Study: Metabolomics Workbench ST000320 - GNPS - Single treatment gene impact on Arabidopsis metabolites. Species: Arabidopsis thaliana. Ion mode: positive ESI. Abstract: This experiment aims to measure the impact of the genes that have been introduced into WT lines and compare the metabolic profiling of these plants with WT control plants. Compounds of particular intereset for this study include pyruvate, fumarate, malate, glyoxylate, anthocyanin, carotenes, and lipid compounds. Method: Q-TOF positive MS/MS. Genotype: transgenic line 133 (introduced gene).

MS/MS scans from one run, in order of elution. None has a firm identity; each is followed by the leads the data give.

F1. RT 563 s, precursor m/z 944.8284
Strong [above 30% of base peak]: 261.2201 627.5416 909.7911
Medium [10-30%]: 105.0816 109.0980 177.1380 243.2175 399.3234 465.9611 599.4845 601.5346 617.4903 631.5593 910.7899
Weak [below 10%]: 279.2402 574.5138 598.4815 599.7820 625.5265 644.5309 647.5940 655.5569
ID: Tentative composition C59H110NO7+. A better scan would help confirm this. Confidence 0.87.
Peak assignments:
- 909.7911: C59H105O6+ loss of H2O + NH3
- 647.5940: C42H79O4+
- 599.4845: C35H67O7+
- 399.3234: C27H43O2+
- 261.2201: C18H29O+

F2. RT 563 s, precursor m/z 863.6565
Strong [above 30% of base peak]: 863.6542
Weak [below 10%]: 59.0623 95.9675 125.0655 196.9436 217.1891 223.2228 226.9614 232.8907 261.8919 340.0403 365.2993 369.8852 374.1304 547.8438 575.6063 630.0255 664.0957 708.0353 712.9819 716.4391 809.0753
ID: Tentative composition C53H92KO6+. Another ion of the same compound would help confirm this.

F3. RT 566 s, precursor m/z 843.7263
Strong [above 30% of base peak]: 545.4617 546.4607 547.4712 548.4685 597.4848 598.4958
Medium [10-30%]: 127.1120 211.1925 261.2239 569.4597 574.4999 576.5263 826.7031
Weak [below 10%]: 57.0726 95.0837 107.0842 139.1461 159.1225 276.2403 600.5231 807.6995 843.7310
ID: Tentative composition C53H96NO6+. Class: Glycerolipids. The selected precursor is its M+1 isotope peak. Confidence 0.90.
